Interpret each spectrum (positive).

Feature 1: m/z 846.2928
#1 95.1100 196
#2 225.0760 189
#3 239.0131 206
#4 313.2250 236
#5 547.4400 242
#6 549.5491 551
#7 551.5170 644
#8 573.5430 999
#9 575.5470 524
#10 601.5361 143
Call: Unknown. Eluted at 2478 s.

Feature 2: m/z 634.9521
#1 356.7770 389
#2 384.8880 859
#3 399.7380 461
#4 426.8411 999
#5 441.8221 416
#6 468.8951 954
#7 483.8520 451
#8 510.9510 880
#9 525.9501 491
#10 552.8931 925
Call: Likely inorganic or metal-containing ion. Eluted at 2478 s.

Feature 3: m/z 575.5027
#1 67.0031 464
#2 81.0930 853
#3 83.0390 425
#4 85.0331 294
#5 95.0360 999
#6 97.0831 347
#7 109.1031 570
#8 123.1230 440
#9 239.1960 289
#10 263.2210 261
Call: Unassigned. Eluted at 2479 s.

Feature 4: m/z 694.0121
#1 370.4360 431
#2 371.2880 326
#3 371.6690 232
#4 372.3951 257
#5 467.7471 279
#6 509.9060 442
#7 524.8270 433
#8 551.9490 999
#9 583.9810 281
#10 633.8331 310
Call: Likely inorganic or metal-containing ion. Eluted at 2480 s.

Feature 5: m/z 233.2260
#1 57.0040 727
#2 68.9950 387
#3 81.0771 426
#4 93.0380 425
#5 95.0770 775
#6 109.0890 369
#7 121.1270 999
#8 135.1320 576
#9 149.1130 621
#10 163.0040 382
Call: Not annotated. Eluted at 2480 s.

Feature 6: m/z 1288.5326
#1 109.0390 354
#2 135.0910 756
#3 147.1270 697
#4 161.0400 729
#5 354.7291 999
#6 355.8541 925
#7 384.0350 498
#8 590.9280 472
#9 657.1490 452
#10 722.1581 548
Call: No annotation. Eluted at 2480 s.

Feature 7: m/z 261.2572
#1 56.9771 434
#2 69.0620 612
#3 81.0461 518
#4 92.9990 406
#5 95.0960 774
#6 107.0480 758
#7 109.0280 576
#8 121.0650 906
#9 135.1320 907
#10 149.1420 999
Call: No annotation. Eluted at 2481 s.

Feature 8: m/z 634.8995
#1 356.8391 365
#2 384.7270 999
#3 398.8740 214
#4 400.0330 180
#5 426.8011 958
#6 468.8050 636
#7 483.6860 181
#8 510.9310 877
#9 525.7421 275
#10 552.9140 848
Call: Likely inorganic or metal-containing ion. Eluted at 2481 s.

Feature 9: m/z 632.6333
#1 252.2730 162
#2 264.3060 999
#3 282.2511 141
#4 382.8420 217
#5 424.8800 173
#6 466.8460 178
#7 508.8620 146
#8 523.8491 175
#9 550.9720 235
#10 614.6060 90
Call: Likely inorganic or metal-containing ion. Eluted at 2482 s.

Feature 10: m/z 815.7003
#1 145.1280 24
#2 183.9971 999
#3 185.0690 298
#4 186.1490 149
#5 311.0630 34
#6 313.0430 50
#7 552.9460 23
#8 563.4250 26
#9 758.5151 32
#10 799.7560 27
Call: Best ion formula, uncertain: C47H96N2O6P+. Some main peaks are unassigned, so the spectrum may be mixed. Eluted at 2482 s.

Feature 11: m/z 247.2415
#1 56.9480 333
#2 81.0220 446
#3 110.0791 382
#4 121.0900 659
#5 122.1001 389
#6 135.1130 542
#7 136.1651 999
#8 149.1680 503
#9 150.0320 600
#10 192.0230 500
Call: Unassigned. Eluted at 2482 s.

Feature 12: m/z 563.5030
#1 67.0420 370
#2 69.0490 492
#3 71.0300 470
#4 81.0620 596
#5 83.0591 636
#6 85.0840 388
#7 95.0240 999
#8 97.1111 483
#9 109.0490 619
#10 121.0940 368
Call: No confident match or formula. Eluted at 2482 s.

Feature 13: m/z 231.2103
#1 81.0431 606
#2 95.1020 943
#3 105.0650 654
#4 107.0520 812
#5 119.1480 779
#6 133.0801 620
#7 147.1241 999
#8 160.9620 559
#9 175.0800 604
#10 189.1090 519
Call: No confident match or formula. Eluted at 2483 s.

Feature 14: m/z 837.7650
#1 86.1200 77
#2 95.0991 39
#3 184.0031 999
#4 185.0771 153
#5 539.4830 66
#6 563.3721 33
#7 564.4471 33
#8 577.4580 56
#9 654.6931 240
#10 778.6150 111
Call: Best ion formula, uncertain: C51H101N2O6+. Another ion of the same compound would help confirm this. Eluted at 2485 s.

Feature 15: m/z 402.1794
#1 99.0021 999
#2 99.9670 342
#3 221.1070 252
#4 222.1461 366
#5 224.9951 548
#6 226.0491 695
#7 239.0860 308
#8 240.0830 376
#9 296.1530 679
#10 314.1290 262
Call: Not annotated. Eluted at 2486 s.

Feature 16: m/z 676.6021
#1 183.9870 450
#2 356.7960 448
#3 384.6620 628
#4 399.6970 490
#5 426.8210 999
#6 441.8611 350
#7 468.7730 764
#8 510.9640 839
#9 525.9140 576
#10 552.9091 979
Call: Likely inorganic or metal-containing ion. Eluted at 2486 s.

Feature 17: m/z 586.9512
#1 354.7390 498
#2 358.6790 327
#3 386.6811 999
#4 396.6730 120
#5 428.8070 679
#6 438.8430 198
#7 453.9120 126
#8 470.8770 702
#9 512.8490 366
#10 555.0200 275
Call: Likely inorganic or metal-containing ion. Eluted at 2486 s.

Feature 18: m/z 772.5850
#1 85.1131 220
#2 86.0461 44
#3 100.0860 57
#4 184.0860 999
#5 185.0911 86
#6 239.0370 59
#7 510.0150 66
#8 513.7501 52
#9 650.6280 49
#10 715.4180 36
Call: Best ion formula, uncertain: C43H83NO8P+. Eluted at 2486 s.

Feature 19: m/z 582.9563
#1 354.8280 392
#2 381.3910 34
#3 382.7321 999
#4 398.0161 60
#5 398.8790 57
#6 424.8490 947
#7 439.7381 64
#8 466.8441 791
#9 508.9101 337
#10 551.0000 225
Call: Likely inorganic or metal-containing ion. Eluted at 2488 s.

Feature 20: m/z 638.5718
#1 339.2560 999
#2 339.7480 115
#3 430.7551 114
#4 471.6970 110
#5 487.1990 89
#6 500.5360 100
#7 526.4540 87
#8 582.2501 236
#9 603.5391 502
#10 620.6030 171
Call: Best ion formula, uncertain: C39H76NO5+. Eluted at 2488 s.

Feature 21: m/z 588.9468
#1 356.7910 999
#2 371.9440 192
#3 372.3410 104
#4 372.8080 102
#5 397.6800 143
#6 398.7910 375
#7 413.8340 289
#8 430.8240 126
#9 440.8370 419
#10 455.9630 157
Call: Likely inorganic or metal-containing ion. Eluted at 2489 s.

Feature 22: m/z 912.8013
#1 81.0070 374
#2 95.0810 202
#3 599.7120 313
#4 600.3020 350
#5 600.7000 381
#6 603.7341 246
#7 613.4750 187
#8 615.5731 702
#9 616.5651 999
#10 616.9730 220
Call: Composition C58H106NO6+; not identified further. Eluted at 2490 s.

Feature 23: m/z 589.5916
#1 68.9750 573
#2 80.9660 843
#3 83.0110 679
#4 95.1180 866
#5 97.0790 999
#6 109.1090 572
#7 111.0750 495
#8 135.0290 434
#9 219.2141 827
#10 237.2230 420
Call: Best ion formula, uncertain: C40H77O2+. Some main peaks are unassigned, so the spectrum may be mixed. Eluted at 2490 s.

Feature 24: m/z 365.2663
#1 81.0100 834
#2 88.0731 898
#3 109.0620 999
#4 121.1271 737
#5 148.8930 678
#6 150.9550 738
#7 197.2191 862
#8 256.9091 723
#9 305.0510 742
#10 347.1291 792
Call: Not annotated. Eluted at 2491 s.

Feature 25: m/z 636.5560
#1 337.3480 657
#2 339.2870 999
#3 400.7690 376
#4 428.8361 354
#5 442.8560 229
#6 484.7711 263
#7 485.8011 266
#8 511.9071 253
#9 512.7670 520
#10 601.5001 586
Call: Best ion formula, uncertain: C39H74NO5+. Some main peaks are unassigned, so the spectrum may be mixed. Eluted at 2495 s.

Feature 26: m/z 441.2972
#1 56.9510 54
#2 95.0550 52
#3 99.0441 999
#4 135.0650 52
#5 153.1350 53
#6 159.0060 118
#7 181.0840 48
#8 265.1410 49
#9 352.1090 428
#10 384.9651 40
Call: Not annotated. Eluted at 2496 s.

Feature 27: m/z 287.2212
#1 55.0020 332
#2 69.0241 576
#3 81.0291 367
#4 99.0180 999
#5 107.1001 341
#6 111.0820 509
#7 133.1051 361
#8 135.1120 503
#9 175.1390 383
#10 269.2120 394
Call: Not annotated. Eluted at 2496 s.

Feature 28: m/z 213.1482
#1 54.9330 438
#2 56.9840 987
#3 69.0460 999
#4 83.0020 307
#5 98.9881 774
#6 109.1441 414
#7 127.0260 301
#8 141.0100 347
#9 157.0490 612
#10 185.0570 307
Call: Not annotated. Eluted at 2496 s.

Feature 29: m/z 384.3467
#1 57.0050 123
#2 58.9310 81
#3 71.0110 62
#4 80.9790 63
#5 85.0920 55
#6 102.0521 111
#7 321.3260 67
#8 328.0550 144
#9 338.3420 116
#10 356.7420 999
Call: Best ion formula, uncertain: C23H46NO3+. Some main peaks are unassigned, so the spectrum may be mixed. Eluted at 2496 s.

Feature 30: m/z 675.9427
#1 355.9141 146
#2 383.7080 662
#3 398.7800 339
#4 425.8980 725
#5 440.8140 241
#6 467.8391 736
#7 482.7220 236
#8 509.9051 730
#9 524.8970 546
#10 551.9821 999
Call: Likely inorganic or metal-containing ion. Eluted at 2496 s.

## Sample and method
Sample origin: Homo sapiens
MS platform: Orbitrap Eclipse
Sample metadata: method: MS/MS in quadrupole linear ion trap; material: plasma (NIST SRM 1950 reference material)
Data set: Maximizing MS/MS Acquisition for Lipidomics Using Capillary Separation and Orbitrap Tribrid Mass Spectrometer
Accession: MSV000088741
